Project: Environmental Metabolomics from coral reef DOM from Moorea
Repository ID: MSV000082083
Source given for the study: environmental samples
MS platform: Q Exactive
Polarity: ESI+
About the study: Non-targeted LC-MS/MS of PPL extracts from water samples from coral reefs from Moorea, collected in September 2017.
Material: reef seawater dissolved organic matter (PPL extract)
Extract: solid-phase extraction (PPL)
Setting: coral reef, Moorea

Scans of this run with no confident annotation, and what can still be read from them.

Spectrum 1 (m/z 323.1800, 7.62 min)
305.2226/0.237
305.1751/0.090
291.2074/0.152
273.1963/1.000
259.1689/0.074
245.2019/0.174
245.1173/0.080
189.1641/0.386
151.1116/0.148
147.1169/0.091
Tentative formulas, best first: C17H27N2O2S+ (score 0.12, explains 77%). By mass alone: 147.1169 C11H15+.

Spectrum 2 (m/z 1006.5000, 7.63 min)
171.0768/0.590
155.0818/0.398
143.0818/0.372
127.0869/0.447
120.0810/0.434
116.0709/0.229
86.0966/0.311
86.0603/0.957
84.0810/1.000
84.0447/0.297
By mass alone: 120.0810 C8H10N+, 116.0709 C5H10NO2+, 86.0966 C5H12N+, 86.0603 C4H8NO+, 84.0810 C5H10N+, 84.0447 C4H6NO+. Commonly read as 120.0810 (phenylalanine immonium), 86.0966 (leucine or isoleucine immonium), 84.0810 (lysine or pipecolate immonium), though other structures fit.

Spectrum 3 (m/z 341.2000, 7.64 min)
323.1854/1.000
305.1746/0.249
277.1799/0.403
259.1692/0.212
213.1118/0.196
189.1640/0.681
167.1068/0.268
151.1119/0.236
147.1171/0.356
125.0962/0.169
By mass alone: 147.1171 C11H15+.

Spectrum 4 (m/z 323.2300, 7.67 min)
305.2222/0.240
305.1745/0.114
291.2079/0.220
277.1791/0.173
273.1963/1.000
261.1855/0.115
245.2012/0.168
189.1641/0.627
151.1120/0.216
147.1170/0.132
Unassigned.

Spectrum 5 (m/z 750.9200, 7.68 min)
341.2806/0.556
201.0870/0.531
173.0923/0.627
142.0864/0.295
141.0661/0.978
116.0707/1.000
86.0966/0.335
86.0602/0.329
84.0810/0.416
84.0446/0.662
By mass alone: 116.0707 C5H10NO2+, 86.0966 C5H12N+, 86.0602 C4H8NO+, 84.0810 C5H10N+, 84.0446 C4H6NO+. Commonly read as 86.0966 (leucine or isoleucine immonium), 84.0810 (lysine or pipecolate immonium), 84.0446 (glutamate or glutamine fragment), though other structures fit.

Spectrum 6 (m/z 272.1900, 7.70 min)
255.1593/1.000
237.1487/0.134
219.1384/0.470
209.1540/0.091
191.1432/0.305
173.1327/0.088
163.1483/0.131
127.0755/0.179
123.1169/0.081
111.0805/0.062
By mass alone: 163.1483 C12H19+, 123.1169 C9H15+.

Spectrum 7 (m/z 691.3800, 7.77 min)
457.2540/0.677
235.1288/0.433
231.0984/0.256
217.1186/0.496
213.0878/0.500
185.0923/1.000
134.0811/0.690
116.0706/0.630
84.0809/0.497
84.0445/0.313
By mass alone: 134.0811 C5H12NO3+, 116.0706 C5H10NO2+, 84.0809 C5H10N+, 84.0445 C4H6NO+. Commonly read as 84.0809 (lysine or pipecolate immonium), 84.0445 (glutamate or glutamine fragment), though other structures fit.

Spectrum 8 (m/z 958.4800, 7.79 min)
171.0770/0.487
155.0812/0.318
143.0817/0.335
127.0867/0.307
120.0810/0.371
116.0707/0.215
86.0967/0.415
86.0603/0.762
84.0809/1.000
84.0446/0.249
By mass alone: 143.0817 C6H11N2O2+, 120.0810 C8H10N+, 116.0707 C5H10NO2+, 86.0967 C5H12N+, 86.0603 C4H8NO+, 84.0809 C5H10N+, 84.0446 C4H6NO+. Commonly read as 120.0810 (phenylalanine immonium), 86.0967 (leucine or isoleucine immonium), 84.0809 (lysine or pipecolate immonium), though other structures fit.

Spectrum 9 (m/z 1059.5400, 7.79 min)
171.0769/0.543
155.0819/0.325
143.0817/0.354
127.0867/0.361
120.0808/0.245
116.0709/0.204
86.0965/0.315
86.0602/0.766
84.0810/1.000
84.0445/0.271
By mass alone: 143.0817 C6H11N2O2+, 120.0808 C8H10N+, 116.0709 C5H10NO2+, 86.0965 C5H12N+, 86.0602 C4H8NO+, 84.0810 C5H10N+, 84.0445 C4H6NO+. Commonly read as 120.0808 (phenylalanine immonium), 86.0965 (leucine or isoleucine immonium), 84.0810 (lysine or pipecolate immonium), though other structures fit.

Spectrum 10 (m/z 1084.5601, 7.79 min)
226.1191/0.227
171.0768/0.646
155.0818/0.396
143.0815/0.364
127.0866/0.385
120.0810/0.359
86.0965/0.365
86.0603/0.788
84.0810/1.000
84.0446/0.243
By mass alone: 143.0815 C6H11N2O2+, 120.0810 C8H10N+, 86.0965 C5H12N+, 86.0603 C4H8NO+, 84.0810 C5H10N+, 84.0446 C4H6NO+. Commonly read as 120.0810 (phenylalanine immonium), 86.0965 (leucine or isoleucine immonium), 84.0810 (lysine or pipecolate immonium), though other structures fit.

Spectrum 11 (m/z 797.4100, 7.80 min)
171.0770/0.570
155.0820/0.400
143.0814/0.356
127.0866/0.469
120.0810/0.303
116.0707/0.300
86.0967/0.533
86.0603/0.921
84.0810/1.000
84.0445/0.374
By mass alone: 143.0814 C6H11N2O2+, 120.0810 C8H10N+, 116.0707 C5H10NO2+, 86.0967 C5H12N+, 86.0603 C4H8NO+, 84.0810 C5H10N+, 84.0445 C4H6NO+. Commonly read as 120.0810 (phenylalanine immonium), 86.0967 (leucine or isoleucine immonium), 84.0810 (lysine or pipecolate immonium), though other structures fit.

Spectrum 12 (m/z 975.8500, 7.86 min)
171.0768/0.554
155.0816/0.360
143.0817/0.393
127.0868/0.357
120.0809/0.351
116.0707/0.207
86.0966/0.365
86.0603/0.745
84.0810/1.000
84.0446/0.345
By mass alone: 143.0817 C6H11N2O2+, 120.0809 C8H10N+, 116.0707 C5H10NO2+, 86.0966 C5H12N+, 86.0603 C4H8NO+, 84.0810 C5H10N+, 84.0446 C4H6NO+. Commonly read as 120.0809 (phenylalanine immonium), 86.0966 (leucine or isoleucine immonium), 84.0810 (lysine or pipecolate immonium), though other structures fit.

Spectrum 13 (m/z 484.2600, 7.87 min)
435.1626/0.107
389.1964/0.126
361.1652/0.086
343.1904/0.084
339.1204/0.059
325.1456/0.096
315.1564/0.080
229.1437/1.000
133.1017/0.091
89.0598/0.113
By mass alone: 133.1017 C10H13+, 89.0598 C4H9O2+.

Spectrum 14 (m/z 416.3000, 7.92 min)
416.3032/1.000 <C22H42NO6+ precursor>
349.1653/0.098
155.1434/0.123 <C10H19O+>
137.1325/0.130 <C10H17+>
121.1012/0.105 <C9H13+>
117.0548/0.369 <C5H9O3+>
99.0442/0.454 <C5H7O2+>
96.0810/0.109
95.0857/0.228 <C7H11+>
81.0702/0.229 <C6H9+>
Tentative composition C22H42NO6+. (p = 0.82)

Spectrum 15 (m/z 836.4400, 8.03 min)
171.0766/0.572 <C7H11N2O3+>
155.0818/0.461 <C7H11N2O2+>
143.0817/0.493 <C6H11N2O2+>
127.0867/0.437 <C6H11N2O+>
120.0808/0.594 <C8H10N+>
116.0705/0.292 <C5H10NO2+>
86.0967/0.522 <C5H12N+>
86.0602/0.930 <C4H8NO+>
84.0810/1.000 <C5H10N+>
84.0446/0.456 <C4H6NO+>
Tentative composition C35H58N13O11+. This spectrum alone may not be enough to confirm it. (p = 0.54).
Ranked candidates for C35H57N13O11 [M+H]+: CC(NC(=O)C1CCCN1C(=O)CN)C(=O)NCC(=O)N1CCCC1C(=O)NC(CCC(N)=O)C(=O)NCC(=O)N1CCCC1C(=O)NC(CCCN=C(N)N)C(=O)O, p=0.19; none of these, p=0.81

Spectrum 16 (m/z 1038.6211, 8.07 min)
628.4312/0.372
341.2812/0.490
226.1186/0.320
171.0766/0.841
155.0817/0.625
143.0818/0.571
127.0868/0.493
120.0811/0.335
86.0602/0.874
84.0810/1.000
By mass alone: 120.0811 C8H10N+, 86.0602 C4H8NO+, 84.0810 C5H10N+. Commonly read as 120.0811 (phenylalanine immonium), 84.0810 (lysine or pipecolate immonium), though other structures fit.

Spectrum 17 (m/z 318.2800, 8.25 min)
318.2791/1.000 <C21H36NO+ precursor>
300.2670/0.031
269.1389/0.061
237.1118/0.025
226.2168/0.154 <C14H28NO+ loss of C7H8>
223.1336/0.022
209.1167/0.027
191.1069/0.042
163.1122/0.032 <C11H15O+>
91.0543/0.227 <C7H7+>
The ion is C21H36NO+. A better scan would help confirm this. (p = 0.98)

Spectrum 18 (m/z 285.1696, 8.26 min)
271.0714/0.090
243.0766/0.111
211.1332/1.000 <C12H19O3+ loss of C3H6O2>
183.1382/0.043 <C11H19O2+>
151.1120/0.106 <C10H15O+>
109.1013/0.054 <C8H13+>
C15H25O5+; most likely C15H24O5 as [M+H]+. No structure assigned. (p = 0.78)

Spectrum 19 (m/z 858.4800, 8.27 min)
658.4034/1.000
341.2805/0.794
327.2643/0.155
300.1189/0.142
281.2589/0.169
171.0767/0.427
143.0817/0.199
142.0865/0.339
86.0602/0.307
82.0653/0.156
By mass alone: 143.0817 C6H11N2O2+, 86.0602 C4H8NO+, 82.0653 C5H8N+.

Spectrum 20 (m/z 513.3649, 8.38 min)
513.3649/0.355 <C26H49N4O6+ precursor>
495.3548/0.168 <C26H47N4O5+ loss of H2O>
456.3441/0.145 <C24H46N3O5+ loss of C2H3NO>
438.3324/0.090 <C24H44N3O4+ loss of C2H5NO2>
341.2805/0.418 <C19H37N2O3+>
327.2646/0.085 <C18H35N2O3+>
281.2588/0.089 <C17H33N2O+>
155.0816/0.382 <C7H11N2O2+>
142.0865/0.150 <C7H12NO2+>
127.0867/1.000 <C6H11N2O+>
C26H49N4O6+; most likely C26H48N4O6 as [M+H]+. No structure assigned. (p = 0.74)

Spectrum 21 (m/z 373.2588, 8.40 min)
355.2484/0.180 <C20H35O5+ loss of H2O>
257.1750/0.167 <C14H25O4+>
221.1540/0.834
211.1695/0.126 <C13H23O2+>
193.1589/1.000 <C13H21O+>
175.1484/0.310 <C13H19+>
151.1120/0.122 <C10H15O+>
137.1326/0.159 <C10H17+>
135.1169/0.218 <C10H15+>
83.0857/0.260 <C6H11+>
C20H37O6+; most likely C20H36O6 as [M+H]+. No structure assigned. (p = 0.87)

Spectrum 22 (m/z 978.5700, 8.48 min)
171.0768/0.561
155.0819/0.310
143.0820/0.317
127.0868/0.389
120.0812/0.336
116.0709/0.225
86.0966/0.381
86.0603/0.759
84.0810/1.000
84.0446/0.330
By mass alone: 120.0812 C8H10N+, 116.0709 C5H10NO2+, 86.0966 C5H12N+, 86.0603 C4H8NO+, 84.0810 C5H10N+, 84.0446 C4H6NO+. Commonly read as 120.0812 (phenylalanine immonium), 86.0966 (leucine or isoleucine immonium), 84.0810 (lysine or pipecolate immonium), though other structures fit.

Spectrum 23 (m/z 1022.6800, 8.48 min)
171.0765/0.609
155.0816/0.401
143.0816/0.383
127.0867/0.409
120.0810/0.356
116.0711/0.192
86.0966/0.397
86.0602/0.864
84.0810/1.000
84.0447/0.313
By mass alone: 171.0765 C7H11N2O3+, 143.0816 C6H11N2O2+, 120.0810 C8H10N+, 116.0711 C5H10NO2+, 86.0966 C5H12N+, 86.0602 C4H8NO+, 84.0810 C5H10N+, 84.0447 C4H6NO+. Commonly read as 120.0810 (phenylalanine immonium), 86.0966 (leucine or isoleucine immonium), 84.0810 (lysine or pipecolate immonium), though other structures fit.

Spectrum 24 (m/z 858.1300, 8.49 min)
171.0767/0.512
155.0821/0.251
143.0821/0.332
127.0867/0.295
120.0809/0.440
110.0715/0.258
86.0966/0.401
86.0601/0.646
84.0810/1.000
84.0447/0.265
By mass alone: 120.0809 C8H10N+, 86.0966 C5H12N+, 86.0601 C4H8NO+, 84.0810 C5H10N+, 84.0447 C4H6NO+. Commonly read as 120.0809 (phenylalanine immonium), 86.0966 (leucine or isoleucine immonium), 84.0810 (lysine or pipecolate immonium), though other structures fit.

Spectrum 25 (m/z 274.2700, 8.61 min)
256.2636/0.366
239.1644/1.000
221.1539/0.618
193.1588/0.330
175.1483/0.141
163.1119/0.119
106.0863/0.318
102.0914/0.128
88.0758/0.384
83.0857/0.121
Not annotated.

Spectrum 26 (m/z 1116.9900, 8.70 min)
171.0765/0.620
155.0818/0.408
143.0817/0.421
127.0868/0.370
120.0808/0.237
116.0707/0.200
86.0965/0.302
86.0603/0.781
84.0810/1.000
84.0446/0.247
Tentative composition C73H130NO6+. (p = 0.74)

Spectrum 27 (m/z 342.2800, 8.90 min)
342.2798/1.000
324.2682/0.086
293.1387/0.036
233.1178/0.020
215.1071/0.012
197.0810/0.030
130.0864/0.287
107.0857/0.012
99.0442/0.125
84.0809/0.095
Neutral losses: H2O to 324.2682. By mass alone: 84.0809 C5H10N+. Commonly read as 84.0809 (lysine or pipecolate immonium), though other structures fit.

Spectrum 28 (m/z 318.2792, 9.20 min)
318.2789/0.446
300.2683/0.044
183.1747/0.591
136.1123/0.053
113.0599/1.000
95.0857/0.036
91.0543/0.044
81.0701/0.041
Tentative composition C21H36NO+.

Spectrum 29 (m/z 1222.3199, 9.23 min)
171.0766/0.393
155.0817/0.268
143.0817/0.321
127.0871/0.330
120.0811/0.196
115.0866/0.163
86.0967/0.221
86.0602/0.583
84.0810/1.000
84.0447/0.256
By mass alone: 143.0817 C6H11N2O2+, 127.0871 C6H11N2O+, 120.0811 C8H10N+, 115.0866 C5H11N2O+, 86.0967 C5H12N+, 86.0602 C4H8NO+, 84.0810 C5H10N+, 84.0447 C4H6NO+. Commonly read as 120.0811 (phenylalanine immonium), 86.0967 (leucine or isoleucine immonium), 84.0810 (lysine or pipecolate immonium), though other structures fit.

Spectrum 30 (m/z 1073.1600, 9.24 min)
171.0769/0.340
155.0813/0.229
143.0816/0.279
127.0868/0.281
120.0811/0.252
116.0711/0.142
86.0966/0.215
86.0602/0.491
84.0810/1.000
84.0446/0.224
By mass alone: 143.0816 C6H11N2O2+, 120.0811 C8H10N+, 116.0711 C5H10NO2+, 86.0966 C5H12N+, 86.0602 C4H8NO+, 84.0810 C5H10N+, 84.0446 C4H6NO+. Commonly read as 120.0811 (phenylalanine immonium), 86.0966 (leucine or isoleucine immonium), 84.0810 (lysine or pipecolate immonium), though other structures fit.

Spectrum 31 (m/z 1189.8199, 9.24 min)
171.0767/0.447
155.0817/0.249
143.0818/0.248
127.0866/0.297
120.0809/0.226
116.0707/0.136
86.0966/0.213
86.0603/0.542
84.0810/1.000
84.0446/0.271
By mass alone: 120.0809 C8H10N+, 116.0707 C5H10NO2+, 86.0966 C5H12N+, 86.0603 C4H8NO+, 84.0810 C5H10N+, 84.0446 C4H6NO+. Commonly read as 120.0809 (phenylalanine immonium), 86.0966 (leucine or isoleucine immonium), 84.0810 (lysine or pipecolate immonium), though other structures fit.

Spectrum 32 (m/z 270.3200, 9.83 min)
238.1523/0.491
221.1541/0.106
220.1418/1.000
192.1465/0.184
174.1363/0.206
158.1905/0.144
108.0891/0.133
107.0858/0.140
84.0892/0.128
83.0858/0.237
No annotation.

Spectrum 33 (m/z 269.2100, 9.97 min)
251.2008/0.387 <C16H27O2+ loss of H2O>
205.1954/0.496 <C15H25+ loss of CH2O2 + H2O>
195.1382/0.654 <C12H19O2+ loss of C4H10O>
167.1069/0.361 <C10H15O2+>
153.1276/0.613 <C10H17O+>
149.1327/0.482 <C11H17+>
123.1169/0.484 <C9H15+>
109.1013/0.492 <C8H13+>
99.0806/1.000 <C6H11O+>
83.0858/0.444 <C6H11+>
Tentative composition C16H29O3+. (p = 0.76)

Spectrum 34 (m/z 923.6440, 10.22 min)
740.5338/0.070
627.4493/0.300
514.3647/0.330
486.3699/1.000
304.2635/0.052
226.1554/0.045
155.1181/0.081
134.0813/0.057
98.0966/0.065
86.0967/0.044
By mass alone: 134.0813 C5H12NO3+, 98.0966 C6H12N+.
